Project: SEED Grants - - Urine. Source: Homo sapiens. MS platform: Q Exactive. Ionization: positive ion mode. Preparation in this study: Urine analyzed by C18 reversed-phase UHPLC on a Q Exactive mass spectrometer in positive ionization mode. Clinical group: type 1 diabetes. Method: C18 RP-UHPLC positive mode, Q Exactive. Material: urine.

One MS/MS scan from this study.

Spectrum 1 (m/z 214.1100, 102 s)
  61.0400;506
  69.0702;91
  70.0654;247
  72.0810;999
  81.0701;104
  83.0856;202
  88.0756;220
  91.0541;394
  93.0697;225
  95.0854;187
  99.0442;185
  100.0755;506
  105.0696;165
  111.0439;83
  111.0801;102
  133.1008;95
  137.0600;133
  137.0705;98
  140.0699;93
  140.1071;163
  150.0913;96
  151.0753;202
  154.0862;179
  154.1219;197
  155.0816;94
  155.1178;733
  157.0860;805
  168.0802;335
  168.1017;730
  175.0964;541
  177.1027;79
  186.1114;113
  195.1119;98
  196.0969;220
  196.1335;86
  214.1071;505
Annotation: Likely formula C10H15NO4 ([M+H]+, ion C10H16NO4+).
Assigned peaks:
- 214.1071 precursor
- 196.0969 C10H14NO3+ loss of H2O
- 186.1114 C9H16NO3+ loss of CO
- 175.0964 C8H15O4+ loss of C2HN
- 168.1017 C9H14NO2+ loss of CH2O2
- 157.0860 C8H13O3+ loss of C2H3NO
- 154.0862 C8H12NO2+ loss of C2H4O2
- 151.0753 C9H11O2+ loss of CH5NO2
- 150.0913 C9H12NO+ loss of CH2O2 + H2O
- 140.1071 C8H14NO+ loss of C2H2O3
- 140.0699 C7H10NO2+ loss of C3H6O2
- 137.0600 C8H9O2+ loss of C2H7NO2
- 111.0801 C7H11O+ loss of C3H5NO3
- 111.0439 C6H7O2+ loss of C4H9NO2
- 105.0696 C8H9+ loss of C2H7NO4
- 100.0755 C5H10NO+ loss of C5H6O3
- 99.0442 C5H7O2+ loss of C5H9NO2
- 95.0854 C7H11+ loss of C3H5NO4
- 93.0697 C7H9+ loss of C3H7NO4
- 91.0541 C7H7+ loss of C3H9NO4
- 88.0756 C4H10NO+ loss of C6H6O3
- 83.0856 C6H11+ loss of C4H5NO4
- 81.0701 C6H9+ loss of C4H7NO4
- 72.0810 C4H10N+ loss of C6H6O4
- 70.0654 C4H8N+ loss of C6H8O4
- 69.0702 C5H9+ loss of C5H7NO4
